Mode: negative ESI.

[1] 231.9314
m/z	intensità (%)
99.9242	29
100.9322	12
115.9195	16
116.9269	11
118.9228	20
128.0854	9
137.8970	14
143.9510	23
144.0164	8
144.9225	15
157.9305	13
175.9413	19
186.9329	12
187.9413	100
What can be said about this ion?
Likely inorganic or metal-containing ion. Observed at 2.4 min. CE 21.5.

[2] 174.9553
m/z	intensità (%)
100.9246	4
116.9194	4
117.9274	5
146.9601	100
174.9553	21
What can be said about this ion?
Likely inorganic or metal-containing ion. Observed at 2.4 min. CE 21.5.

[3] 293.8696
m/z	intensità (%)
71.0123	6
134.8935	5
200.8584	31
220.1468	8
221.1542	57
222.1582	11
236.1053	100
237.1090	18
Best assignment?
Likely inorganic or metal-containing ion. This scan alone may not settle the call. The spectrum may be mixed. Observed at 2.4 min. CE 21.5.

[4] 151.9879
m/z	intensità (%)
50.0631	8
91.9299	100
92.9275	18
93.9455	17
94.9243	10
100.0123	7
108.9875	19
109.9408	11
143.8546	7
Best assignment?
Likely inorganic or metal-containing ion. Observed at 2.4 min. CE 21.5.

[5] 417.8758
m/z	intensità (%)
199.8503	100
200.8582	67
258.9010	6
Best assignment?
Likely inorganic or metal-containing ion. Observed at 2.4 min. CE 21.5.

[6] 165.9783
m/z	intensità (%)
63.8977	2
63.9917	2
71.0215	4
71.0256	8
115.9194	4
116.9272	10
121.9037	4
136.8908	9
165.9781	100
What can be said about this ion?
Likely inorganic or metal-containing ion. Observed at 2.4 min. CE 21.5.

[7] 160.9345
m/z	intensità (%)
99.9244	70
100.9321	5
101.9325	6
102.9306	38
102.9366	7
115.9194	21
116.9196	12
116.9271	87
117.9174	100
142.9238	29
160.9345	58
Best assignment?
Likely inorganic or metal-containing ion. The spectrum may be mixed. Observed at 2.4 min. CE 21.5.

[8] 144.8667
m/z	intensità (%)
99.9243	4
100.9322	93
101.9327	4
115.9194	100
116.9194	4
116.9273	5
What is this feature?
Likely inorganic or metal-containing ion. The spectrum may be mixed. Observed at 2.4 min. CE 21.5.

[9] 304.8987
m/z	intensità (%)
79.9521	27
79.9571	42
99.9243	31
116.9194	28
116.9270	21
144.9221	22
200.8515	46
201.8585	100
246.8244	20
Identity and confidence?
Likely inorganic or metal-containing ion. The spectrum may be mixed. Observed at 2.4 min. CE 21.5.

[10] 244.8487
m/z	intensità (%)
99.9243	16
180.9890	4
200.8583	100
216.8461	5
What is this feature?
Likely inorganic or metal-containing ion. This scan alone may not settle the call. Observed at 2.4 min. CE 21.5.

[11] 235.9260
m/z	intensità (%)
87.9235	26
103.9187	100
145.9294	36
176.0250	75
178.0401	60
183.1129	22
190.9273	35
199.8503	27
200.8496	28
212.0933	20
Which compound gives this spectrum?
Likely inorganic or metal-containing ion. Observed at 2.5 min. CE 21.5.

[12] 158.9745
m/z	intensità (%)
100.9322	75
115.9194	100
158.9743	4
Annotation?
Likely inorganic or metal-containing ion. Observed at 2.4 min. CE 21.5.

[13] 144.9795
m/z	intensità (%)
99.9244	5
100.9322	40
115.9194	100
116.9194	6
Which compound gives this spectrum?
Likely inorganic or metal-containing ion. The spectrum may be mixed. Observed at 2.4 min. CE 21.5.

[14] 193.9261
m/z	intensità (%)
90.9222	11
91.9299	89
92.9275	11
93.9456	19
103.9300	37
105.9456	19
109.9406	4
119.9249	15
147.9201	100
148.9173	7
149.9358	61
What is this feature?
Likely inorganic or metal-containing ion. Observed at 2.5 min. CE 21.5.

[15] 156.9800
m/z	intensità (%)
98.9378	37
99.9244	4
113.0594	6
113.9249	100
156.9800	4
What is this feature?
Likely inorganic or metal-containing ion. Observed at 2.4 min. CE 21.5.

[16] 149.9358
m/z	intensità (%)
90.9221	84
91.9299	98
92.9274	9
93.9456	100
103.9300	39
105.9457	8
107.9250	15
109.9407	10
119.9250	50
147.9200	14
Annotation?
Likely inorganic or metal-containing ion. Observed at 2.4 min. CE 21.5.

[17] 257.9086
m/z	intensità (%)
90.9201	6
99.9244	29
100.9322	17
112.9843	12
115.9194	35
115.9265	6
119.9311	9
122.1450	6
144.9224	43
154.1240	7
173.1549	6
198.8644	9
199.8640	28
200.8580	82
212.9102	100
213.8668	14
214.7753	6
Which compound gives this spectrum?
Likely inorganic or metal-containing ion. Observed at 2.4 min. CE 21.5.

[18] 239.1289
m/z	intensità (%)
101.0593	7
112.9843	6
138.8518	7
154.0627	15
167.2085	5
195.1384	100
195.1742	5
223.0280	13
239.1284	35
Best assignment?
Likely formula C13H20O4 ([M-H]-, ion C13H19O4-). This scan alone may not settle the call. Observed at 2.4 min. CE 21.5.
Annotated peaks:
- 239.1284 = C13H19O4- precursor
- 195.1384 = C12H19O2- (loss of CO2)
- 154.0627 = C8H10O3-•

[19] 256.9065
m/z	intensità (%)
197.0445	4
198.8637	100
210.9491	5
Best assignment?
Likely inorganic or metal-containing ion. Observed at 2.4 min. CE 21.5.

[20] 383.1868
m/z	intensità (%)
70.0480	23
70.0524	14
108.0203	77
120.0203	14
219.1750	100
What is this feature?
Ion formula probably C23H27O5-. Observed at 2.4 min. CE 21.5.

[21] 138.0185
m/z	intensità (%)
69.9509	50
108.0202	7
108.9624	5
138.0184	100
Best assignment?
Likely inorganic or metal-containing ion. This scan alone may not settle the call. Observed at 2.4 min. CE 21.5.

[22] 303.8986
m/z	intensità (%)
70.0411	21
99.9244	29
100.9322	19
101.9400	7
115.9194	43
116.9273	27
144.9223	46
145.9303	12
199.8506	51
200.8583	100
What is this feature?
Likely inorganic or metal-containing ion. Observed at 2.5 min. CE 21.5.

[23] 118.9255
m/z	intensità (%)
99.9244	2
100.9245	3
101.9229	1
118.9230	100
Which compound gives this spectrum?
Likely inorganic or metal-containing ion. Observed at 2.5 min. CE 21.5.

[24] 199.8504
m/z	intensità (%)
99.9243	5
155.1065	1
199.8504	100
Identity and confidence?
Likely inorganic or metal-containing ion. This scan alone may not settle the call. Observed at 2.4 min. CE 21.5.

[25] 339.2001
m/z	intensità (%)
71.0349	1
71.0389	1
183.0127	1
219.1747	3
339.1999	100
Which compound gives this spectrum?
Likely formula C19H32O3S ([M-H]-, ion C19H31O3S-). This scan alone may not settle the call. Observed at 2.4 min. CE 21.5.
Annotated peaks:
- 339.1999 = C19H31O3S- precursor
- 219.1747 = C15H23O-
- 183.0127 = C8H7O3S-

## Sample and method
Organism: Solanum lycopersicum
Instrument: Thermo Q Exactive Plus Orbitrap
Material: roots
Extract: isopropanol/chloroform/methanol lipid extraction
Strain: Moneymaker
Method: C30 reversed phase, negative mode
Treatment: control (no waterlogging)
Project: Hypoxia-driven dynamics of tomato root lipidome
